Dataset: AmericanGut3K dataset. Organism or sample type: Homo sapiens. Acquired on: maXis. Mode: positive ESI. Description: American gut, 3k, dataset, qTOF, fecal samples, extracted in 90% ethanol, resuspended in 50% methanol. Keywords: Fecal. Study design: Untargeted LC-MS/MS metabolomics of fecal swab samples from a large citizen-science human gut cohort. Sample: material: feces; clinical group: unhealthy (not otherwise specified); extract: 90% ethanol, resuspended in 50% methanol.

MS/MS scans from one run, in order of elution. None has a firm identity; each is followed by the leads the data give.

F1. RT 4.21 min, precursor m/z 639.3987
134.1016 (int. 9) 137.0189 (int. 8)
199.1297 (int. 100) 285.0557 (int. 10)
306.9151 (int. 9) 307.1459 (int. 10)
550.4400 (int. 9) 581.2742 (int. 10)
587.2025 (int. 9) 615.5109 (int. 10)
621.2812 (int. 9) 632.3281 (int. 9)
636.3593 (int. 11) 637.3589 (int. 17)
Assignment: Ion formula probably C31H59O13+. This scan alone may not settle the call. Some main peaks are unassigned, so the spectrum may be mixed.

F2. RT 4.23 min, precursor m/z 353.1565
79.0520 (int. 3) 109.0627 (int. 4) [C5H10NaO+]
133.1018 (int. 3) [C10H13+] 172.9482 (int. 3)
175.1092 (int. 3) [C10H16NaO+ loss of C6H10O6] 233.0870 (int. 5)
233.1176 (int. 4) [C14H17O3+ loss of C2H9NaO4] 235.1323 (int. 6) [C14H19O3+ loss of C2H7NaO4]
253.1308 (int. 3) 293.1341 (int. 27) [C14H22NaO5+ loss of C2H4O2]
317.2136 (int. 3) 328.1146 (int. 3)
351.2193 (int. 4) 353.1556 (int. 100) [C16H26NaO7+ precursor]
Assignment: Ion formula probably C16H26NaO7+. (p = 0.82)

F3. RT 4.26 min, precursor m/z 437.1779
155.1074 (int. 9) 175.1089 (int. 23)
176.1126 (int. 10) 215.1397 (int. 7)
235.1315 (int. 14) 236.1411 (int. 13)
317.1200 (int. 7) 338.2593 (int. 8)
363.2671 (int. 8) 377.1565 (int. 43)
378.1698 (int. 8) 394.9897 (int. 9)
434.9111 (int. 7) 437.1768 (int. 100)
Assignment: Ion formula probably C20H30NaO9+.

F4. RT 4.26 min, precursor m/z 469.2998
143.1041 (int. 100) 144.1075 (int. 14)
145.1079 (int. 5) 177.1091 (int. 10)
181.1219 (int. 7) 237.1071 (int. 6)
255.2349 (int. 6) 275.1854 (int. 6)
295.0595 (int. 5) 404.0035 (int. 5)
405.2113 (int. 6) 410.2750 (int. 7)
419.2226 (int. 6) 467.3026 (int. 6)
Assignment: Ion formula probably C22H45O10+. This scan alone may not settle the call. Some main peaks are unassigned, so the spectrum may be mixed.

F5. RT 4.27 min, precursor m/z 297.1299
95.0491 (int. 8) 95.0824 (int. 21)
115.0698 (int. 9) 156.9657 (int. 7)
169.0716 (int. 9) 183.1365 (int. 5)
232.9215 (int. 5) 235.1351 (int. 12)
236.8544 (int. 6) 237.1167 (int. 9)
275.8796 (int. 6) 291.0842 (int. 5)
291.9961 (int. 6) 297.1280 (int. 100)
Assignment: Ion formula probably C13H22NaO6+. This scan alone may not settle the call.

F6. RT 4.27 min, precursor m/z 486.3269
124.0747 (int. 9) 133.0817 (int. 15)
133.1004 (int. 9) [C10H13+] 143.1063 (int. 100) [C8H15O2+]
160.0791 (int. 9) 221.1424 (int. 8)
222.1521 (int. 12) 282.1027 (int. 9)
288.8720 (int. 8) 341.0099 (int. 12)
353.0111 (int. 8) 469.2989 (int. 19) [C22H45O10+ loss of NH3]
470.3049 (int. 25) 486.3273 (int. 30) [C22H48NO10+ precursor]
Assignment: Ion C22H48NO10+, likely [M+NH4]+ of C22H44O10; structure open. This scan alone may not settle the call. (p = 0.93).
Candidates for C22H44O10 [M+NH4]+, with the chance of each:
- CCCCCC(=O)OCCOCCOCCOCCOCCOCCOCCOCCO 41%
- not listed 59%

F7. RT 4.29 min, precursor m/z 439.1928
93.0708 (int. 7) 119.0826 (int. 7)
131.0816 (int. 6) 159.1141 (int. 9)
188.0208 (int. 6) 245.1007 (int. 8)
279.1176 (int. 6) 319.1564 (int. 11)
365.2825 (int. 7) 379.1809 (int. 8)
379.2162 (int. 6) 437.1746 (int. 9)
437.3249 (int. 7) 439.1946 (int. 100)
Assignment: Ion formula probably C20H32NaO9+. This scan alone may not settle the call.

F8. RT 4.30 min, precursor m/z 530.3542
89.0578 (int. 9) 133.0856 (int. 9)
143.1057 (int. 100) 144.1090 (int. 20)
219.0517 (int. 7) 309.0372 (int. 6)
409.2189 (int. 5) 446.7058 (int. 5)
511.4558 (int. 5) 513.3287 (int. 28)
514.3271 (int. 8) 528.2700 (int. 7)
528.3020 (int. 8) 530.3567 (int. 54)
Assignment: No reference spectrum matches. Ranked ion formulas (unconfirmed): C28H49N3NaO5+ 0.08. Losses from the precursor: NH3 to 513.3287.

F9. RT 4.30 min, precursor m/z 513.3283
89.0582 (int. 9) 107.0809 (int. 6)
133.0838 (int. 18) 143.1065 (int. 100) [C8H15O2+]
144.1093 (int. 27) 177.1115 (int. 8) [C8H17O4+]
189.0585 (int. 6) 199.1319 (int. 8) [C11H19O3+]
213.1441 (int. 15) 221.1386 (int. 8) [C10H21O5+]
252.1735 (int. 6) 273.1875 (int. 6)
301.1537 (int. 7) 384.7219 (int. 8)
Assignment: Ion formula probably C24H49O11+. This scan alone may not settle the call. (p = 0.82)

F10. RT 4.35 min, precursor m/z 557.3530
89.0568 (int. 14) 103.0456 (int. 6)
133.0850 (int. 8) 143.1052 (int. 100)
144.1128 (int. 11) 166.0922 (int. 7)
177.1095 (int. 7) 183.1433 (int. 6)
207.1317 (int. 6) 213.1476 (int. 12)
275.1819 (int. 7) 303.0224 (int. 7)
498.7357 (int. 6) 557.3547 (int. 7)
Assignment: The ion is C26H53O12+. This scan alone may not settle the call.

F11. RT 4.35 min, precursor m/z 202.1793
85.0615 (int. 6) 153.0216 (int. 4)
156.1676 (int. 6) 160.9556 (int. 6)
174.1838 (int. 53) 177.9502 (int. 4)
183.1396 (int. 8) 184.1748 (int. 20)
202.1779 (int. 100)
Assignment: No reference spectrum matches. No formula scored well. Losses from the precursor: CO to 174.1838. Low-mass fragments fit 174.1838 C10H24NO+.

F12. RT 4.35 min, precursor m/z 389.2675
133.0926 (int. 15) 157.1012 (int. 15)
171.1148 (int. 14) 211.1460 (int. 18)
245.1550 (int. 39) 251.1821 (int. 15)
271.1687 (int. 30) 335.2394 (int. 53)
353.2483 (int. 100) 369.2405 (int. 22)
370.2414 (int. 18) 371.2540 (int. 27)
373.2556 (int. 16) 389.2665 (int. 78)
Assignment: The ion is C24H37O4+. This scan alone may not settle the call.

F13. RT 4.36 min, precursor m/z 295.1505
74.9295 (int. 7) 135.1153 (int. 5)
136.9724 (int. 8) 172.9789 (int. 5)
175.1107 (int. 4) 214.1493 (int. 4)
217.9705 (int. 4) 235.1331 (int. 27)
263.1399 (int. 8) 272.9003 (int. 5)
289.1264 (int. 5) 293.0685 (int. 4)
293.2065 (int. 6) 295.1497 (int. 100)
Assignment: Ion formula probably C14H24NaO5+. This scan alone may not settle the call.

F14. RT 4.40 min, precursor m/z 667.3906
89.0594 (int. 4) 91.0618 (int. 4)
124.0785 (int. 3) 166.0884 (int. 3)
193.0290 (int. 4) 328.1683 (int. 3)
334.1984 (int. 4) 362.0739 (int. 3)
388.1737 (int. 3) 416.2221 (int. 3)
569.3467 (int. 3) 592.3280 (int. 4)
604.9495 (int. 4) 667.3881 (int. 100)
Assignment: Ion formula probably C30H60NaO14+. This ion alone may not settle the call.

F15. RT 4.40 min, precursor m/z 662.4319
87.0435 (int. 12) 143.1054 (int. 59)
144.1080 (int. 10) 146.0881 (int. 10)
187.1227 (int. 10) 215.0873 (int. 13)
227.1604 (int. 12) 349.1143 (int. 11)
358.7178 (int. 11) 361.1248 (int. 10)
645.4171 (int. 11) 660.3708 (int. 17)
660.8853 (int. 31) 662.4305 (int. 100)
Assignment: The ion is C30H64NO14+. This scan alone may not settle the call.

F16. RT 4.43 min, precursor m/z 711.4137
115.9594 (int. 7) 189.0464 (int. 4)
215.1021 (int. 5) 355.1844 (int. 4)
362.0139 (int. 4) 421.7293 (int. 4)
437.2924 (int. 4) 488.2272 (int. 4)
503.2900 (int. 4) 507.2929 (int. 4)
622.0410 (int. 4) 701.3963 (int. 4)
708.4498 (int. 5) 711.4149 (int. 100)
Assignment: Ion formula probably C32H64NaO15+. This ion alone may not settle the call.

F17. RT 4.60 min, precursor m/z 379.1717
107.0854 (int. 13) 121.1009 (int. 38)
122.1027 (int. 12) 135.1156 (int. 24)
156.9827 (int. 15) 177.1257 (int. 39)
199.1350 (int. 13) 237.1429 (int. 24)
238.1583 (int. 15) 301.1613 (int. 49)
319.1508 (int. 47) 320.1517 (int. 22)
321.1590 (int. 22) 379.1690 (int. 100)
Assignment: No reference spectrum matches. No formula scored well. Losses from the precursor: C2H4O2 to 319.1508. Low-mass fragments fit 121.1009 C9H13+, 107.0854 C8H11+.

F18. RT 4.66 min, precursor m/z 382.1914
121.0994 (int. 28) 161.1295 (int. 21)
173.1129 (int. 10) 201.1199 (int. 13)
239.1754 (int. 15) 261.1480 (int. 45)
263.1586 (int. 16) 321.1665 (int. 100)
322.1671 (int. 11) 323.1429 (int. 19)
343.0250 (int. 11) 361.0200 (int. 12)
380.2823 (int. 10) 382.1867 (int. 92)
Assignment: Ion formula probably C22H25FN3O2+. This scan alone may not settle the call.

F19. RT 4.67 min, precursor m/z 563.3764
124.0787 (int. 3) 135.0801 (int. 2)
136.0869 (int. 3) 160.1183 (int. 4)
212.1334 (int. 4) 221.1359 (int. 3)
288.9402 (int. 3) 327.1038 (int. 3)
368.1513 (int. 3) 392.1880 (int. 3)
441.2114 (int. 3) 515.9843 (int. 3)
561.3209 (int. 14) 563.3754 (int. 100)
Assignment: The ion is C27H56NaO10+. This ion alone may not settle the call.

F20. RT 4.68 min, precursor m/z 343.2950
95.0458 (int. 6) 119.0843 (int. 5) [C9H11+]
161.1308 (int. 4) 183.1766 (int. 5)
202.8699 (int. 7) 221.1503 (int. 5)
240.1976 (int. 6) 240.2317 (int. 100) [C15H30NO+ loss of C4H9NO2]
241.2325 (int. 34) 292.1069 (int. 10)
301.9201 (int. 5) 341.1778 (int. 13)
341.2846 (int. 6) 343.2946 (int. 13) [C19H39N2O3+ precursor]
Assignment: The ion is C19H39N2O3+. Likely class: Carboxylic acids and derivatives. This scan alone may not settle the call. (p = 0.94)

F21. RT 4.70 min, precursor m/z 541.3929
83.0496 (int. 11) [C5H7O+] 117.0663 (int. 14)
117.0911 (int. 100) [C6H13O2+] 175.1324 (int. 27) [C9H19O3+]
225.1839 (int. 14) [C14H25O2+] 233.1709 (int. 24)
241.1777 (int. 9) 246.0706 (int. 13)
271.0200 (int. 9) 276.0923 (int. 10)
286.9917 (int. 15) 309.2358 (int. 13)
539.2097 (int. 17) 541.3934 (int. 16) [C27H57O10+ precursor]
Assignment: [M+H]+ of C27H56O10, probably PPG (9), CC(O)COC(C)COC(C)COC(C)COC(C)COC(C)COC(C)COC(C)COC(C)CO. Likely class: Organooxygen compounds. (p = 0.83).
Candidates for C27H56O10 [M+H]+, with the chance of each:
- PPG (9), CC(O)COC(C)COC(C)COC(C)COC(C)COC(C)COC(C)COC(C)COC(C)CO 83%
- not listed 17%

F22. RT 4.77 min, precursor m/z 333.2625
109.1002 (int. 6) [C8H13+] 111.1151 (int. 6)
123.1150 (int. 7) 127.1104 (int. 15)
135.1167 (int. 6) [C10H15+ loss of C8H22O5] 169.1204 (int. 8)
183.1355 (int. 6) 187.1295 (int. 11)
199.1276 (int. 7) 201.1488 (int. 8) [C11H21O3+ loss of C7H16O2]
261.2162 (int. 10) 279.2311 (int. 100) [C18H31O2+ loss of 3 H2O]
280.2341 (int. 19) 297.2403 (int. 14) [C18H33O3+ loss of 2 H2O]
Assignment: Ion C18H37O5+, likely [M+H]+ of C18H36O5; structure open. This scan alone may not settle the call. (p = 0.76).
Candidates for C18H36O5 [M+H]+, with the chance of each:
- Isophloionolic acid, O=C(O)CCCCCCCC(O)C(O)CCCCCCCCO 13%
- 9,10,13-trihydroxystearic acid, CCCCCC(O)CCC(O)C(O)CCCCCCCC(=O)O 5%
- 9,10,12-trihydroxyoctadecanoic acid, CCCCCCC(O)CC(O)C(O)CCCCCCCC(=O)O 4%
- not listed 78%

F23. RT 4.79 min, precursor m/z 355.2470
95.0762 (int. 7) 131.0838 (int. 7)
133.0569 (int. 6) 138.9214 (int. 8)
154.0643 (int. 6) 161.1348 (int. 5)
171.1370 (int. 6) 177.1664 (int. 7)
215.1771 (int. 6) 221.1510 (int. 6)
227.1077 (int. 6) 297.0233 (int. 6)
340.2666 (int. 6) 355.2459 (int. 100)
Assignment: Ion formula probably C18H36NaO5+. This ion alone may not settle the call.

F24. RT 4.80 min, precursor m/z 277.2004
90.9771 (int. 3) 147.0673 (int. 5)
157.0976 (int. 4) 171.1384 (int. 100) [C10H19O2+ loss of C4H10O3]
172.1420 (int. 13) 173.1411 (int. 6)
216.1234 (int. 10) 228.1446 (int. 8)
233.0638 (int. 5) 236.0719 (int. 6)
237.1421 (int. 6)
Assignment: Ion formula probably C14H29O5+. This scan alone may not settle the call. (p = 0.79)

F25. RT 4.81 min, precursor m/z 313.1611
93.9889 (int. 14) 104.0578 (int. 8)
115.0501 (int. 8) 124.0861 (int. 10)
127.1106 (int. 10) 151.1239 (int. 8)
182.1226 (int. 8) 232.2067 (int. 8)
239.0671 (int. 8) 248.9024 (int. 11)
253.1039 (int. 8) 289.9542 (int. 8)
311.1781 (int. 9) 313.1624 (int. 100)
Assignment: Ion formula probably C14H26NaO6+. This scan alone may not settle the call.

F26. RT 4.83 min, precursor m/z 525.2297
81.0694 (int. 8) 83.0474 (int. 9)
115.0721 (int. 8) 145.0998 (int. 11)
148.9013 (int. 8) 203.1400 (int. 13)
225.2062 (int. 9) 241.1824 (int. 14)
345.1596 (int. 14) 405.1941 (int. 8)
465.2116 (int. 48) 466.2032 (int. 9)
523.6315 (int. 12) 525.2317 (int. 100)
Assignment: Ion formula probably C24H38NaO11+. This scan alone may not settle the call.

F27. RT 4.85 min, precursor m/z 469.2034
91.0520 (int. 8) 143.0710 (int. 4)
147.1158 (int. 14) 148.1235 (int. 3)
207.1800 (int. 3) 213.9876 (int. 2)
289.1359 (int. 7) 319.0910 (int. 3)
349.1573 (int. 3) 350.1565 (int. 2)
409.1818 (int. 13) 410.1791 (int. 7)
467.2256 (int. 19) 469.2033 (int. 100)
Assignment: Ion formula probably C21H34NaO10+. This scan alone may not settle the call.

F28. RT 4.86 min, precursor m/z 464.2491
119.0848 (int. 17) [C9H11+] 124.1095 (int. 6)
145.1035 (int. 6) 147.1156 (int. 100) [C11H15+]
148.1190 (int. 9) 166.1259 (int. 9)
207.1339 (int. 10) 243.0396 (int. 8)
268.1585 (int. 7) 387.2019 (int. 20) [C19H31O8+ loss of C2H7NO2]
403.7161 (int. 7) 450.1819 (int. 6)
461.7618 (int. 6) 464.2556 (int. 11)
Assignment: Ion formula probably C21H38NO10+. This scan alone may not settle the call. (p = 0.81)

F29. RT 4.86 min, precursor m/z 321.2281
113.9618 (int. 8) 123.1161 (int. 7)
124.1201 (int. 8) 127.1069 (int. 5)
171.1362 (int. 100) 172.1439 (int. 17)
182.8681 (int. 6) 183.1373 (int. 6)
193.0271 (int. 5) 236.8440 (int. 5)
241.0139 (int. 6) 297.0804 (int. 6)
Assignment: The ion is C16H33O6+. This scan alone may not settle the call. Some main peaks are unassigned, so the spectrum may be mixed.
